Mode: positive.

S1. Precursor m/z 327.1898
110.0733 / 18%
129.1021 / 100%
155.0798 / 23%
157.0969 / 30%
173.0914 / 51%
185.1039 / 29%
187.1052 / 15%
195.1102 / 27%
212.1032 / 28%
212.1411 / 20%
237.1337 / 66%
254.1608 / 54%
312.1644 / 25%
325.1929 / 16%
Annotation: By mass alone: 173.0914 C7H13N2O3+, 157.0969 C7H13N2O2+, 129.1021 C6H13N2O+. Observed at 135 s.

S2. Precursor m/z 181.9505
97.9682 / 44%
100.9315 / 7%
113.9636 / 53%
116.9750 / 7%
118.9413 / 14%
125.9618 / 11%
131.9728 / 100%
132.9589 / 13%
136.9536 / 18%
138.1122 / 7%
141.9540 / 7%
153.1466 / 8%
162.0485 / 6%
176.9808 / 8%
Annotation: Reads as inorganic or metal-containing ion. Observed at 803 s.

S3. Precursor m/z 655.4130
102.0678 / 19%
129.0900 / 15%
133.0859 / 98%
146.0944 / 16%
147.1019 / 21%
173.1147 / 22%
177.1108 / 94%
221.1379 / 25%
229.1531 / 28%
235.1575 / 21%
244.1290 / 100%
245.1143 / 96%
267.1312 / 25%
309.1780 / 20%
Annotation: By mass alone: 133.0859 C6H13O3+. Observed at 405 s.

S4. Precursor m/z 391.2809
121.0989 / 7%
123.1156 / 6% "C9H15+"
136.0773 / 10%
145.1034 / 12%
147.1161 / 13% "C11H15+"
149.1271 / 6%
159.1222 / 6%
161.1346 / 7%
173.1336 / 6%
197.1292 / 13%
355.2570 / 7%
373.2713 / 100% "C22H38NaO3+"
374.2763 / 13%
375.2783 / 12%
Annotation: Tentative composition C22H40NaO4+. Observed at 461 s.

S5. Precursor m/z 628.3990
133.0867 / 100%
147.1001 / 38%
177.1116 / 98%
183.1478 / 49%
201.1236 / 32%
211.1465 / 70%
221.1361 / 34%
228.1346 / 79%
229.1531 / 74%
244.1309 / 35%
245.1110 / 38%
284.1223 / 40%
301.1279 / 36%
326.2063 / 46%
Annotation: Unknown. Observed at 425 s.

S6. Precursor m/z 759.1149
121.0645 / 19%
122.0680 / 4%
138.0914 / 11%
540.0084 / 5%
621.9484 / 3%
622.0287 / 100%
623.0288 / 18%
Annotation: By mass alone: 138.0914 C8H12NO+, 121.0645 C8H9O+. Observed at 89 s.

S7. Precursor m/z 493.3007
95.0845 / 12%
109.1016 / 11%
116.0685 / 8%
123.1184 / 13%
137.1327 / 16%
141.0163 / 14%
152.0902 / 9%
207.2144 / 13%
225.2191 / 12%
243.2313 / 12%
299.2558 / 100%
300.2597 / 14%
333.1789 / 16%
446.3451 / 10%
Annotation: Tentative composition C24H45O10+. This scan alone may not settle the call. Observed at 505 s.

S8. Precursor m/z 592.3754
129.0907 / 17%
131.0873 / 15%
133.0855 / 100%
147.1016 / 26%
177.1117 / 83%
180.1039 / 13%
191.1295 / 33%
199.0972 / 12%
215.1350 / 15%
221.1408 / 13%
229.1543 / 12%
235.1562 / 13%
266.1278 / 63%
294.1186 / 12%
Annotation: By mass alone: 147.1016 C7H15O3+, 133.0855 C6H13O3+, 129.0907 C7H13O2+. Observed at 416 s.

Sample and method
Organism or sample type: Cutibacterium acnes
Instrument: maXis
Preparation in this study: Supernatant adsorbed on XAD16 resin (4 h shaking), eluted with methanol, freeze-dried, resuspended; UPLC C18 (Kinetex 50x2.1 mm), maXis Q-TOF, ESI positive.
Strain: KPA171202
Setting: anaerobic culture
Material: culture supernatant XAD16 extract
Treatment: monoculture
Medium: BHI liquid medium
Method: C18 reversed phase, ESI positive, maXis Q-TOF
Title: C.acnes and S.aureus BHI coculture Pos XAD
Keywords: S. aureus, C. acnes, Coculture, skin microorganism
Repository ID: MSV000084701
